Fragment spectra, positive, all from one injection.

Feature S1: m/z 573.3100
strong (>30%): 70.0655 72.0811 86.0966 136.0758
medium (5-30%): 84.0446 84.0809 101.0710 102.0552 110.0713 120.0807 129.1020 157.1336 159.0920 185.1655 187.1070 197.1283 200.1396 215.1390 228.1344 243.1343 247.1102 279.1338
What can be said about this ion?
Small ions: 159.0920 C10H11N2+, 120.0807 C8H10N+, 102.0552 C4H8NO2+, 101.0710 C4H9N2O+, 86.0966 C5H12N+, 84.0809 C5H10N+, 84.0446 C4H6NO+, 72.0811 C4H10N+, 70.0655 C4H8N+. No formula scored well. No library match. tR 133 s.

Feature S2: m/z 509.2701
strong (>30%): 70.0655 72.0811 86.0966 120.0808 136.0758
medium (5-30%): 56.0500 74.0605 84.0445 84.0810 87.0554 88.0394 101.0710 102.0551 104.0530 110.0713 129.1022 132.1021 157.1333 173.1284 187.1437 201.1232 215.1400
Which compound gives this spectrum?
Small ions: 120.0808 C8H10N+, 102.0551 C4H8NO2+, 101.0710 C4H9N2O+, 88.0394 C3H6NO2+, 87.0554 C3H7N2O+, 86.0966 C5H12N+, 84.0810 C5H10N+, 84.0445 C4H6NO+, 74.0605 C3H8NO+, 72.0811 C4H10N+, 70.0655 C4H8N+, 56.0500 C3H6N+. Candidate ion formulas, none certain: C22H41N2O11+, score 0.23. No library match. tR 139 s.

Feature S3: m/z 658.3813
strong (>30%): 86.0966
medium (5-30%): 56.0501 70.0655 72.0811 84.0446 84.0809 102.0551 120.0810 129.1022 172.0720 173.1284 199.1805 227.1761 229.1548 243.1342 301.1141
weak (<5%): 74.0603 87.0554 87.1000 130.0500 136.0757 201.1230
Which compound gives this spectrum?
Small ions: 120.0810 C8H10N+, 102.0551 C4H8NO2+, 86.0966 C5H12N+, 84.0809 C5H10N+, 84.0446 C4H6NO+, 72.0811 C4H10N+, 70.0655 C4H8N+, 56.0501 C3H6N+. No formula scored well. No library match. tR 144 s.

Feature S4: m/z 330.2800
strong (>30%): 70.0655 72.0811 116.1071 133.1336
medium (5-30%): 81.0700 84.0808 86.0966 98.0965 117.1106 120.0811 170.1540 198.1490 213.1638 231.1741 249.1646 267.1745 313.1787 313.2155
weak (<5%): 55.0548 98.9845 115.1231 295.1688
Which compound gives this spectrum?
Small ions: 120.0811 C8H10N+, 98.0965 C6H12N+, 86.0966 C5H12N+, 84.0808 C5H10N+, 81.0700 C6H9+, 72.0811 C4H10N+, 70.0655 C4H8N+. No formula scored well. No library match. tR 145 s.

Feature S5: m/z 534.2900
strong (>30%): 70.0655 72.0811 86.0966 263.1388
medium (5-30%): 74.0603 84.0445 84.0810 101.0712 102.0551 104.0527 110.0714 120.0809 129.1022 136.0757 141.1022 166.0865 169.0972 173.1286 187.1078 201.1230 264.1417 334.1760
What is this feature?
Small ions: 120.0809 C8H10N+, 102.0551 C4H8NO2+, 101.0712 C4H9N2O+, 86.0966 C5H12N+, 84.0810 C5H10N+, 84.0445 C4H6NO+, 74.0603 C3H8NO+, 72.0811 C4H10N+, 70.0655 C4H8N+. No formula scored well. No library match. tR 146 s.

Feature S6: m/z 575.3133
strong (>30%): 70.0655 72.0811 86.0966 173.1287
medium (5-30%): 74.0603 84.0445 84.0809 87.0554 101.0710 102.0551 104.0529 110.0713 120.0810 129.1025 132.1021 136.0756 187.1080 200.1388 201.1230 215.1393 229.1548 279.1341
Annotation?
Small ions: 129.1025 C6H13N2O+, 120.0810 C8H10N+, 102.0551 C4H8NO2+, 101.0710 C4H9N2O+, 87.0554 C3H7N2O+, 86.0966 C5H12N+, 84.0809 C5H10N+, 84.0445 C4H6NO+, 74.0603 C3H8NO+, 72.0811 C4H10N+, 70.0655 C4H8N+. No formula scored well. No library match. tR 151 s.

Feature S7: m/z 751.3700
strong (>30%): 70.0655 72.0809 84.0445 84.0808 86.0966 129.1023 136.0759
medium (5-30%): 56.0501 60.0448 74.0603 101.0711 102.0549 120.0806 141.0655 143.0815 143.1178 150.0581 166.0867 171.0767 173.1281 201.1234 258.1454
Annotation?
Small ions: 143.0815 C6H11N2O2+, 141.0655 C6H9N2O2+, 136.0759 C8H10NO+, 120.0806 C8H10N+, 102.0549 C4H8NO2+, 101.0711 C4H9N2O+, 86.0966 C5H12N+, 84.0808 C5H10N+, 84.0445 C4H6NO+, 74.0603 C3H8NO+, 72.0809 C4H10N+, 70.0655 C4H8N+, 60.0448 C2H6NO+, 56.0501 C3H6N+. Candidate ion formulas, none certain: C30H59N2O19+, score 0.49; C34H59N2O14S+, score 0.49. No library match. tR 152 s.

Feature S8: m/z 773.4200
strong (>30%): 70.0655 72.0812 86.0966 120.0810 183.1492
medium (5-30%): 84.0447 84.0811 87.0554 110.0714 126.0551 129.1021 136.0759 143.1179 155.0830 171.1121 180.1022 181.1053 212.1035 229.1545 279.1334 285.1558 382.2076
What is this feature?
Small ions: 120.0810 C8H10N+, 87.0554 C3H7N2O+, 86.0966 C5H12N+, 84.0811 C5H10N+, 84.0447 C4H6NO+, 72.0812 C4H10N+, 70.0655 C4H8N+. No formula scored well. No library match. tR 160 s.

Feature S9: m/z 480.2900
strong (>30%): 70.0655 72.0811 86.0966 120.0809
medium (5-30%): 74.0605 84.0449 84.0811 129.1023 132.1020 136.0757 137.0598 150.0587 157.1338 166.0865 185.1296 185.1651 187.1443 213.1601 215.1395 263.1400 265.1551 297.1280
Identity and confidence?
Small ions: 157.1338 C8H17N2O+, 120.0809 C8H10N+, 86.0966 C5H12N+, 84.0811 C5H10N+, 84.0449 C4H6NO+, 74.0605 C3H8NO+, 72.0811 C4H10N+, 70.0655 C4H8N+. No formula scored well. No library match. tR 162 s.

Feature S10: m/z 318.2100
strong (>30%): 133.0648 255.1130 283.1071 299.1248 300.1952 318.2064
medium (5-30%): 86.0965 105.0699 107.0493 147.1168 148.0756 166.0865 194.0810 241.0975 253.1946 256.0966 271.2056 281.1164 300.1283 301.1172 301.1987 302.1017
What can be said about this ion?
Small ions: 105.0699 C8H9+, 86.0965 C5H12N+. No formula scored well. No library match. tR 164 s.

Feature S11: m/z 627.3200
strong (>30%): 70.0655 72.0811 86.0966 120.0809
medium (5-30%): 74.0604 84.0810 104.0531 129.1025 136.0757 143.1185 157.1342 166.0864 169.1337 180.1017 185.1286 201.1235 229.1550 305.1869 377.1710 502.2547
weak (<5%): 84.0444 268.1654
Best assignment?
Small ions: 157.1342 C8H17N2O+, 143.1185 C7H15N2O+, 129.1025 C6H13N2O+, 120.0809 C8H10N+, 86.0966 C5H12N+, 84.0810 C5H10N+, 74.0604 C3H8NO+, 72.0811 C4H10N+, 70.0655 C4H8N+. No formula scored well. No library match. tR 170 s.

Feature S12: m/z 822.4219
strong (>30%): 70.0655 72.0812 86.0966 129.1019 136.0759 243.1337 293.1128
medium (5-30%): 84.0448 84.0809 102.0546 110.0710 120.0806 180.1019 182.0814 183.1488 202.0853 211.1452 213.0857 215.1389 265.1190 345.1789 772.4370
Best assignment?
Small ions: 120.0806 C8H10N+, 110.0710 C5H8N3+, 102.0546 C4H8NO2+, 86.0966 C5H12N+, 84.0809 C5H10N+, 84.0448 C4H6NO+, 72.0812 C4H10N+, 70.0655 C4H8N+. No formula scored well. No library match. tR 170 s.

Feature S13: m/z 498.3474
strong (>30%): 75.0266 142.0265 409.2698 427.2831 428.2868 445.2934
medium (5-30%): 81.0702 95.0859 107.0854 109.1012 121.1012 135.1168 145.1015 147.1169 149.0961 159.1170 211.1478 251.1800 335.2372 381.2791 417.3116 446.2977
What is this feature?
Small ions: 159.1170 C12H15+, 147.1169 C11H15+, 145.1015 C11H13+, 135.1168 C10H15+, 121.1012 C9H13+, 109.1012 C8H13+, 107.0854 C8H11+, 95.0859 C7H11+, 81.0702 C6H9+. No formula scored well. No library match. tR 230 s.

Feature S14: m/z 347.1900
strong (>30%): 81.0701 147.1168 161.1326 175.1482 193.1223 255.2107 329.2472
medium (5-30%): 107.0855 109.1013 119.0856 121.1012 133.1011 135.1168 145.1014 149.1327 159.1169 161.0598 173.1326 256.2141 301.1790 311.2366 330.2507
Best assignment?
Small ions: 173.1326 C13H17+, 161.1326 C12H17+, 159.1169 C12H15+, 149.1327 C11H17+, 147.1168 C11H15+, 145.1014 C11H13+, 135.1168 C10H15+, 133.1011 C10H13+, 121.1012 C9H13+, 119.0856 C9H11+, 109.1013 C8H13+, 107.0855 C8H11+, 81.0701 C6H9+. No formula scored well. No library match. tR 236 s.

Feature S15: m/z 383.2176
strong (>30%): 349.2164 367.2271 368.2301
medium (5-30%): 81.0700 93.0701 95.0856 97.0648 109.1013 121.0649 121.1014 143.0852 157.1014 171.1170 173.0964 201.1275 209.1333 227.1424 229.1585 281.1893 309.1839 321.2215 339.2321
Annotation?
Ion formula probably C22H32NaO4+. This ion alone may not settle the call. tR 256 s.
Peak formulas, by exact mass: 81.0700 = C6H9+ | 93.0701 = C7H9+ | 95.0856 = C7H11+ | 97.0648 = C6H9O+ | 109.1013 = C8H13+ | 121.0649 = C8H9O+ | 121.1014 = C9H13+ | 143.0852 = C11H11+ | 157.1014 = C12H13+ | 171.1170 = C13H15+ | 173.0964 = C12H13O+ | 201.1275 = C14H17O+ | 209.1333 = C16H17+ | 227.1424 = C16H19O+ | 229.1585 = C16H21O+

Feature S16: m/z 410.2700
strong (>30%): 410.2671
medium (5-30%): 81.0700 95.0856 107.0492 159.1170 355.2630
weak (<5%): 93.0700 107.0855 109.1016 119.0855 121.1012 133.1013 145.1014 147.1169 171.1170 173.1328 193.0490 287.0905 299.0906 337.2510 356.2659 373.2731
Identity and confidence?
Small ions: 173.1328 C13H17+, 171.1170 C13H15+, 159.1170 C12H15+, 147.1169 C11H15+, 145.1014 C11H13+, 133.1013 C10H13+, 121.1012 C9H13+, 119.0855 C9H11+, 109.1016 C8H13+, 107.0855 C8H11+, 95.0856 C7H11+, 93.0700 C7H9+, 81.0700 C6H9+. Candidate ion formulas, none certain: C26H36NO3+, score 0.35. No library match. tR 257 s.

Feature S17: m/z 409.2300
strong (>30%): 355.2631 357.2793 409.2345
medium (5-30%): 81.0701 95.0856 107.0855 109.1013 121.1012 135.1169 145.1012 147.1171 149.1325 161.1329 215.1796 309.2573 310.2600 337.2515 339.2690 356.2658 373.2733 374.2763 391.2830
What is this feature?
Small ions: 161.1329 C12H17+, 149.1325 C11H17+, 147.1171 C11H15+, 145.1012 C11H13+, 135.1169 C10H15+, 121.1012 C9H13+, 109.1013 C8H13+, 107.0855 C8H11+, 95.0856 C7H11+, 81.0701 C6H9+. No formula scored well. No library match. tR 281 s.

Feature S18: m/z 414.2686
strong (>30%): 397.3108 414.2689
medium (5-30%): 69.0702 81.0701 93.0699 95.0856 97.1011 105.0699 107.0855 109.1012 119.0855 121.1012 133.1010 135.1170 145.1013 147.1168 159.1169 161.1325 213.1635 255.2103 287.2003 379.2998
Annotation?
Small ions: 161.1325 C12H17+, 159.1169 C12H15+, 147.1168 C11H15+, 145.1013 C11H13+, 135.1170 C10H15+, 133.1010 C10H13+, 121.1012 C9H13+, 119.0855 C9H11+, 109.1012 C8H13+, 107.0855 C8H11+, 105.0699 C8H9+, 97.1011 C7H13+, 95.0856 C7H11+, 93.0699 C7H9+, 81.0701 C6H9+, 69.0702 C5H9+. No formula scored well. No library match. tR 286 s.

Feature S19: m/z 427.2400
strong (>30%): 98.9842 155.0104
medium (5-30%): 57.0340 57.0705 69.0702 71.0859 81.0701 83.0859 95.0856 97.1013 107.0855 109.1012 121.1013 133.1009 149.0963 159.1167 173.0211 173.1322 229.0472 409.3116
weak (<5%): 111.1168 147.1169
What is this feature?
Small ions: 173.1322 C13H17+, 159.1167 C12H15+, 133.1009 C10H13+, 121.1013 C9H13+, 109.1012 C8H13+, 107.0855 C8H11+, 97.1013 C7H13+, 95.0856 C7H11+, 83.0859 C6H11+, 81.0701 C6H9+, 71.0859 C5H11+, 69.0702 C5H9+, 57.0705 C4H9+, 57.0340 C3H5O+. No formula scored well. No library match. tR 294 s.

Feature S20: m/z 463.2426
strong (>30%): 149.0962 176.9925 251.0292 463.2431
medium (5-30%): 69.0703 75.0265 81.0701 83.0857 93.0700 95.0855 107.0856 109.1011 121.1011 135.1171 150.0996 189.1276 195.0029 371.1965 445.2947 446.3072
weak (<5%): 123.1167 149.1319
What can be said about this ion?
Probably LPG O-14:1, C20H41O8P, as [M+Na]+. tR 304 s.
Peak formulas, by exact mass: 69.0703 = C5H9+ | 81.0701 = C6H9+ | 83.0857 = C6H11+ | 93.0700 = C7H9+ | 95.0855 = C7H11+ | 107.0856 = C8H11+ | 109.1011 = C8H13+ | 121.1011 = C9H13+ | 123.1167 = C9H15+ | 135.1171 = C10H15+ | 149.0962 = C10H13O+ | 149.1319 = C11H17+ | 176.9925 = C3H7NaO5P+ | 189.1276 = C13H17O+ | 195.0029 = C3H9NaO6P+ | 251.0292 = C6H13NaO7P+ | 463.2431 = precursor

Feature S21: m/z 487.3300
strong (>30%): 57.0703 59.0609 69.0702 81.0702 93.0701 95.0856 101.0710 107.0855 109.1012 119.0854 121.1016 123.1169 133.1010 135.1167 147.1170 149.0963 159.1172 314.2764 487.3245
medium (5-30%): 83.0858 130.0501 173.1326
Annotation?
Small ions: 173.1326 C13H17+, 159.1172 C12H15+, 147.1170 C11H15+, 135.1167 C10H15+, 133.1010 C10H13+, 130.0501 C5H8NO3+, 123.1169 C9H15+, 121.1016 C9H13+, 119.0854 C9H11+, 109.1012 C8H13+, 107.0855 C8H11+, 101.0710 C4H9N2O+, 95.0856 C7H11+, 93.0701 C7H9+, 83.0858 C6H11+, 81.0702 C6H9+, 69.0702 C5H9+, 59.0609 C2H7N2+, 57.0703 C4H9+. No formula scored well. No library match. tR 317 s.

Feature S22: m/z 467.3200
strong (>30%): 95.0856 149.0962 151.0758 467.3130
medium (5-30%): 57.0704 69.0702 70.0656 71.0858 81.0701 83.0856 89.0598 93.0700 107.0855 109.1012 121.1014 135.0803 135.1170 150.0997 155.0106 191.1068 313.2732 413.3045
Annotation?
Small ions: 135.1170 C10H15+, 121.1014 C9H13+, 109.1012 C8H13+, 107.0855 C8H11+, 95.0856 C7H11+, 93.0700 C7H9+, 89.0598 C4H9O2+, 83.0856 C6H11+, 81.0701 C6H9+, 71.0858 C5H11+, 70.0656 C4H8N+, 69.0702 C5H9+, 57.0704 C4H9+. No formula scored well. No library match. tR 319 s.

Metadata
Source: Rattus norvegicus
Instrument: Q Exactive
Study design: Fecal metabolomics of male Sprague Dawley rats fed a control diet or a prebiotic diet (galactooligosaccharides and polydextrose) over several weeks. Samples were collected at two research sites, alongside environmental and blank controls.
Material: feces
Dataset: ONR RatStudy
